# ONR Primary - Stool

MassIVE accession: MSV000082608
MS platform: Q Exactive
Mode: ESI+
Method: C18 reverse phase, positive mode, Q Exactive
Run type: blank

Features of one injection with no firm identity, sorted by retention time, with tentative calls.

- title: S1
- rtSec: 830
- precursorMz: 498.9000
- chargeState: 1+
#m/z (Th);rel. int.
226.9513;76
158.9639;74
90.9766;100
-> Reads as salt cluster ion (C7H3O10F6Na6+). Confidence 0.96.

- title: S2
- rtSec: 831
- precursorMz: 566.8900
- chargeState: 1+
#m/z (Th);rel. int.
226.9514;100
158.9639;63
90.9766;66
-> Likely inorganic or metal-containing ion. Confidence 0.80.

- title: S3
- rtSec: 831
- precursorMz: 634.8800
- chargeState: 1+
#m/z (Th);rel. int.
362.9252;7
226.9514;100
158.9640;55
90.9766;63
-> Likely inorganic or metal-containing ion. Confidence 0.80.

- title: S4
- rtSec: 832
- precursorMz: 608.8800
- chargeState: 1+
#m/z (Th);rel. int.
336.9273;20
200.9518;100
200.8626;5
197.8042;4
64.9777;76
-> Likely inorganic or metal-containing ion. Confidence 0.80.

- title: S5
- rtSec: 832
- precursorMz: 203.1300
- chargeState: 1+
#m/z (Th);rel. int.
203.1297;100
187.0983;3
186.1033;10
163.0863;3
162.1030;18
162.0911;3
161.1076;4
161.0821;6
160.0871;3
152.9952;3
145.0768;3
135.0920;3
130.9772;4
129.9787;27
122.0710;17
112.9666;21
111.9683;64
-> Ion formula probably C11H15N4+. This scan alone may not settle the call.

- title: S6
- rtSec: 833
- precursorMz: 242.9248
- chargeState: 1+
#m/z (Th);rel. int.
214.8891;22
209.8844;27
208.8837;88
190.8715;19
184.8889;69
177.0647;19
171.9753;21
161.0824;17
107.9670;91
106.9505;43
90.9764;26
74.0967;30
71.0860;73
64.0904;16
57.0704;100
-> Likely inorganic or metal-containing ion. Confidence 0.80.

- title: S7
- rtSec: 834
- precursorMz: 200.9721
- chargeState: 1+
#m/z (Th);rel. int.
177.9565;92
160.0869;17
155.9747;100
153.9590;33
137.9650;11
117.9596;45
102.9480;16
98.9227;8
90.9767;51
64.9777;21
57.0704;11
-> Likely inorganic or metal-containing ion. Confidence 0.80.

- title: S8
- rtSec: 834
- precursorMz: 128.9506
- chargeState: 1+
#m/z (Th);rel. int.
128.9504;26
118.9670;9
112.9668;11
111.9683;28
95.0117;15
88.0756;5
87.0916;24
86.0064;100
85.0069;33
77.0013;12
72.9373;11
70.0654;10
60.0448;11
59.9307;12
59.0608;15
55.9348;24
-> Likely inorganic or metal-containing ion. This scan alone may not settle the call. Confidence 0.78.

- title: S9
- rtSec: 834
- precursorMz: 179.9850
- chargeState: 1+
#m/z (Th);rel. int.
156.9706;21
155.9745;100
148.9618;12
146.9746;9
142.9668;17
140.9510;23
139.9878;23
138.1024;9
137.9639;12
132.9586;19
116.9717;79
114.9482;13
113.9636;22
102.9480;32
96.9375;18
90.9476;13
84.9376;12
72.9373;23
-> Likely inorganic or metal-containing ion. Confidence 0.80.

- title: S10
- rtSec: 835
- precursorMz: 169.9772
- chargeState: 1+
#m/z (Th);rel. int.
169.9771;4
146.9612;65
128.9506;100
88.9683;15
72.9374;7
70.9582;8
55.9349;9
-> Likely inorganic or metal-containing ion. Confidence 0.80.

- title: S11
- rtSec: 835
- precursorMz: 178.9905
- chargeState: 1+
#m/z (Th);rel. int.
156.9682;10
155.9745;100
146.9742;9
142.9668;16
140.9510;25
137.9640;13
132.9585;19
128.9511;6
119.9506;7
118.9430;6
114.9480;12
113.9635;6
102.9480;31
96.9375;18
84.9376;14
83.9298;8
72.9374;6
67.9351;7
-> Likely inorganic or metal-containing ion. Confidence 0.80.

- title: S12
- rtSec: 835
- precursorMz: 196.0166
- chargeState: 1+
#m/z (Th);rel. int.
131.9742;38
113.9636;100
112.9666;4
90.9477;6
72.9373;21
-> Likely inorganic or metal-containing ion. Confidence 0.80.

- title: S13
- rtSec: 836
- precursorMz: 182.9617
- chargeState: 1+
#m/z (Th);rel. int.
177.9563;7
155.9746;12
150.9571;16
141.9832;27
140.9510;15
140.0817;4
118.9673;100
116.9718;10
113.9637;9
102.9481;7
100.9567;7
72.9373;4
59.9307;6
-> Likely inorganic or metal-containing ion. Confidence 0.80.

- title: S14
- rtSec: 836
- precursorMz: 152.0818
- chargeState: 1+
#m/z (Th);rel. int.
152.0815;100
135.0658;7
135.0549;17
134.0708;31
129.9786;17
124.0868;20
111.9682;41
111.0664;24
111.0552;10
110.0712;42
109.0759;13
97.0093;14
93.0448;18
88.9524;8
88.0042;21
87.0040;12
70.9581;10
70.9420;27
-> Ion formula probably C7H10N3O+. This scan alone may not settle the call.

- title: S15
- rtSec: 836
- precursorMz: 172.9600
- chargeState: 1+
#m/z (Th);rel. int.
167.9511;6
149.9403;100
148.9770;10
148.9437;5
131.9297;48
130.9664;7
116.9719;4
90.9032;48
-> Likely inorganic or metal-containing ion. Confidence 0.80.
